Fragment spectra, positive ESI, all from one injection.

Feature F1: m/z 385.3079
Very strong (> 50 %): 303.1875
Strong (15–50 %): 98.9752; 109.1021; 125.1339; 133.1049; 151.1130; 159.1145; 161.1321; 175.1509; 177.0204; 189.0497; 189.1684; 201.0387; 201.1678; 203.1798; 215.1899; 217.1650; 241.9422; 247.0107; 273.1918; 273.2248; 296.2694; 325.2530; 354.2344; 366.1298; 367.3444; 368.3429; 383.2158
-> Best ion formula, uncertain: C26H41O2+. A better scan would help confirm this. Eluted at 383 s.

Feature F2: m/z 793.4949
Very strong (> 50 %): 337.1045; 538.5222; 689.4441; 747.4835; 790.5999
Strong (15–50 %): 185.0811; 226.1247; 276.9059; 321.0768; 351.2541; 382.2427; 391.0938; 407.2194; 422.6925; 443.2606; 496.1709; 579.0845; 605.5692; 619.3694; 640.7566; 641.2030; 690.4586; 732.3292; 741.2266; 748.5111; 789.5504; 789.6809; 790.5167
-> Best ion formula, uncertain: C42H75NaO10P+. This ion alone may not settle the call. Eluted at 390 s.

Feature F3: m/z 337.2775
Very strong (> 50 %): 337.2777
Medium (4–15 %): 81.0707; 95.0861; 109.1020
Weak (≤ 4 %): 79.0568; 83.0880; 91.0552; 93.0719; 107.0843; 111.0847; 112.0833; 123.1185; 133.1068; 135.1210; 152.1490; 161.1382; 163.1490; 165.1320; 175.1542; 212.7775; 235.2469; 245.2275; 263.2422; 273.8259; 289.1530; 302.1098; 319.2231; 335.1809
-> Small ions: 109.1020 C8H13+, 95.0861 C7H11+, 91.0552 C7H7+, 81.0707 C6H9+. Often a marker: 91.0552 (benzyl or tropylium); isomers are possible. Formula: undetermined. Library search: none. Eluted at 400 s.

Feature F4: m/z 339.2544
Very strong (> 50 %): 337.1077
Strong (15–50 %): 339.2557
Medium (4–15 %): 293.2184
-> Best ion formula, uncertain: C20H35O4+. A better scan would help confirm this. Much of the strong signal is not assigned to this ion. Eluted at 396 s.

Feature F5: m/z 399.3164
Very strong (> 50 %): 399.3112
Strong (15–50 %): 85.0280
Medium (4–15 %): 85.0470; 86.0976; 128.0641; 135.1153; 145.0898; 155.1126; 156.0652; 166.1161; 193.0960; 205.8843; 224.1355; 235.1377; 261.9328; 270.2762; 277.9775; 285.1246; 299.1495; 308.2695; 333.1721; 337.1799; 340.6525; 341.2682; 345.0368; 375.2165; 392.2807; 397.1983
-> Small ions: 86.0976 C5H12N+, 85.0280 C4H5O2+. Often a marker: 86.0976 (leucine or isoleucine immonium); isomers are possible. Formula: undetermined. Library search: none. Eluted at 390 s.

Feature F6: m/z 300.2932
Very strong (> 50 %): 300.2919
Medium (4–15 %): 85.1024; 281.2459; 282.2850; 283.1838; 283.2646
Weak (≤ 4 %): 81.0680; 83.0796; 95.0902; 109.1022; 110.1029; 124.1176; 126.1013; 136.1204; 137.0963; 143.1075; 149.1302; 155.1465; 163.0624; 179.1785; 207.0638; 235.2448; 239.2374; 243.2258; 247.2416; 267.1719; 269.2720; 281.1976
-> Small ions: 85.1024 C6H13+. Formula: undetermined. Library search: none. Eluted at 396 s.

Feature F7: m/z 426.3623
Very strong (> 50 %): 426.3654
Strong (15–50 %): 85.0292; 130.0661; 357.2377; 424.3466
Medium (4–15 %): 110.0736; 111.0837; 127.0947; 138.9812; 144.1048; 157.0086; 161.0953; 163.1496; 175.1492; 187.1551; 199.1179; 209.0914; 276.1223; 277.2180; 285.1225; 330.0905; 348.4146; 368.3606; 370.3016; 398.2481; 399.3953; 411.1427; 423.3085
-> Precursor loses C4H8 to 370.3016. Small ions: 130.0661 C9H8N+, 85.0292 C4H5O2+. Often a marker: 130.0661 (indole methylene); isomers are possible. Formula: undetermined. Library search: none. Eluted at 385 s.

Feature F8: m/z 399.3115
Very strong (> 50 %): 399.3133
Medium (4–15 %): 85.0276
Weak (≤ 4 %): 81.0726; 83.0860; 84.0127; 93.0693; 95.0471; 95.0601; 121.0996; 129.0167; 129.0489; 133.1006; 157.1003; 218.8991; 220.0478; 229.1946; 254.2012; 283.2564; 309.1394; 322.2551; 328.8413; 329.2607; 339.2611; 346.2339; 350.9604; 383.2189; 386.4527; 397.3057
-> Small ions: 95.0601 C5H7N2+, 83.0860 C6H11+. Formula: undetermined. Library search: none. Eluted at 395 s.

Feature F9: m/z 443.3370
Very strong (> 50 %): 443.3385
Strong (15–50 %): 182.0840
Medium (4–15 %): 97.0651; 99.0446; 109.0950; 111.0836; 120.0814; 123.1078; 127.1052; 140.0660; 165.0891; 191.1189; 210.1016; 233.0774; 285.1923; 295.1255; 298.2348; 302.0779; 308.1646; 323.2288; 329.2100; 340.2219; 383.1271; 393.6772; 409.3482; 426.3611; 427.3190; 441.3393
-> Precursor loses H2S to 409.3482. Small ions: 120.0814 C8H10N+. Often a marker: 120.0814 (phenylalanine immonium); isomers are possible. Formula: undetermined. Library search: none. Eluted at 388 s.

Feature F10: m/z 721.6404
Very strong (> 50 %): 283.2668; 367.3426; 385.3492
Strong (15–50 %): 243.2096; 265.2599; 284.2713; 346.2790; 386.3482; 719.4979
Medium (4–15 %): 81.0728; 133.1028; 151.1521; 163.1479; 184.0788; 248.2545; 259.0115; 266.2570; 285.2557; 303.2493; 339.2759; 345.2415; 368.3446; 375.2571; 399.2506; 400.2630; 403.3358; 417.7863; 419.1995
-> Best ion formula, uncertain: C45H85O6+. A better scan would help confirm this. Much of the strong signal is not assigned to this ion. Eluted at 381 s.

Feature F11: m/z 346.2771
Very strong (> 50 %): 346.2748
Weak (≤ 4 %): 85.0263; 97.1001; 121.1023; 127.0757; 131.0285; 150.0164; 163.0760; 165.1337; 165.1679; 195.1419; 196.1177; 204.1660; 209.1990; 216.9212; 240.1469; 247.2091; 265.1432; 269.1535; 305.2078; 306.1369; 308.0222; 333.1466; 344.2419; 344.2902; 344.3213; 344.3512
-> Best ion formula, uncertain: C22H36NO2+. A better scan would help confirm this. Eluted at 383 s.

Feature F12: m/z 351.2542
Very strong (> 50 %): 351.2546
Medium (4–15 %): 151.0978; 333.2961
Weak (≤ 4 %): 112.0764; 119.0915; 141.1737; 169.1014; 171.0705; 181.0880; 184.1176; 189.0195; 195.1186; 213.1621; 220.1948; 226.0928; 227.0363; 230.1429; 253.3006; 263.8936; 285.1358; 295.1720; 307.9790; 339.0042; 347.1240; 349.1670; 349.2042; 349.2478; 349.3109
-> Small ions: 112.0764 C6H10NO+. Formula: undetermined. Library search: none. Eluted at 392 s.

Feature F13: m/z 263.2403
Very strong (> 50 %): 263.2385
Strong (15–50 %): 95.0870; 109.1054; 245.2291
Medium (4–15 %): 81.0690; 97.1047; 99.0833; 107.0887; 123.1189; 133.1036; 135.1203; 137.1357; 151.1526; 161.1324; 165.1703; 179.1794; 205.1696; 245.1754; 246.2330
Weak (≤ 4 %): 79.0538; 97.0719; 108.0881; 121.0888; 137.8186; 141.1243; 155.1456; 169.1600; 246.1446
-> Precursor loses H2O to 245.2291. Small ions: 169.1600 C11H21O+. Formula: undetermined. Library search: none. Eluted at 399 s.

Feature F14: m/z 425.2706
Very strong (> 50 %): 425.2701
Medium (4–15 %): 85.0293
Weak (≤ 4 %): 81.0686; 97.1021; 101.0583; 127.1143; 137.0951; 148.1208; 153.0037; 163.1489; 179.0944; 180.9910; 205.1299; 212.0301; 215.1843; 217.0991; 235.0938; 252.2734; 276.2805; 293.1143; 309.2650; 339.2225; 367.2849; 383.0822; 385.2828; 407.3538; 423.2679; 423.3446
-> Best ion formula, uncertain: C27H37O4+. A better scan would help confirm this. Eluted at 394 s.

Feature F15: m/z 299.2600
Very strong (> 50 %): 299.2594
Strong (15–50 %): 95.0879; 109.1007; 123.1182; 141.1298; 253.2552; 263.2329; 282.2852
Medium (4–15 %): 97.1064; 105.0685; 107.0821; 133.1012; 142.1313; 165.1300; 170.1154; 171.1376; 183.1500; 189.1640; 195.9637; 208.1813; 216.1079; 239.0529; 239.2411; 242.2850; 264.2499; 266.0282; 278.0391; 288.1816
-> Best ion formula, uncertain: C18H35O3+. Eluted at 389 s.

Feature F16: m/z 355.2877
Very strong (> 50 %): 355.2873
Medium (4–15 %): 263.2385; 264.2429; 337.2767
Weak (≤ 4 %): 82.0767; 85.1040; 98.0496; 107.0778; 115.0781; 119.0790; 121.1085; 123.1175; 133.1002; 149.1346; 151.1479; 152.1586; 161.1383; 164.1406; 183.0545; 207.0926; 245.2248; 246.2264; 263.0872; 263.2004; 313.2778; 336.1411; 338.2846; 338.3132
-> Composition C21H39O4+; not identified further. A better scan would help confirm this. Eluted at 397 s.

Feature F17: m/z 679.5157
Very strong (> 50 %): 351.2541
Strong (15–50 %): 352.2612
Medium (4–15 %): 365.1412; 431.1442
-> Best ion formula, uncertain: C38H72NaO8+. A better scan would help confirm this. Eluted at 392 s.
Fragment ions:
351.2541 C21H35O4+

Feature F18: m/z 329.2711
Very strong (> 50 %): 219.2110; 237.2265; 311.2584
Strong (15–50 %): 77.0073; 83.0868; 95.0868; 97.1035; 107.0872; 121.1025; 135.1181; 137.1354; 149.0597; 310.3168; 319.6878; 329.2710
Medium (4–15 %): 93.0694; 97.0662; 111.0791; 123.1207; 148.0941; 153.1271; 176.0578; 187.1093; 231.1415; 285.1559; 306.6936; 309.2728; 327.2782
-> Best ion formula, uncertain: C19H37O4+. Eluted at 388 s.

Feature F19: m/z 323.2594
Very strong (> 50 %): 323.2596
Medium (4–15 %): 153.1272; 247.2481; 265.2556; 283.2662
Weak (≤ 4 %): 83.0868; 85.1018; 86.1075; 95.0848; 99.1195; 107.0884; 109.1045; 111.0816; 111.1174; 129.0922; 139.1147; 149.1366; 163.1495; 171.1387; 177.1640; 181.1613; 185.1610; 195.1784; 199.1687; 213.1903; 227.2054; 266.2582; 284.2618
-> Composition C20H35O3+; not identified further. A better scan would help confirm this. Eluted at 378 s.

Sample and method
Source: Homo sapiens
MS platform: impact
Preparation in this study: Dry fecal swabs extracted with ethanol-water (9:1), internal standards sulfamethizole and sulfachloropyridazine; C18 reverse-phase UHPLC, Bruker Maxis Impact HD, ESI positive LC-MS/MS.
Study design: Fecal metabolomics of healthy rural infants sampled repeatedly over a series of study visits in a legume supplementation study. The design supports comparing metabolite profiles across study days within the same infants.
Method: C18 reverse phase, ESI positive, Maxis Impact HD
Clinical group: healthy
Extract: ethanol-water (9:1)
Time: day 0
Material: feces
Title: Malawi Legume Study
Tags: Stool, metabolomics
Accession: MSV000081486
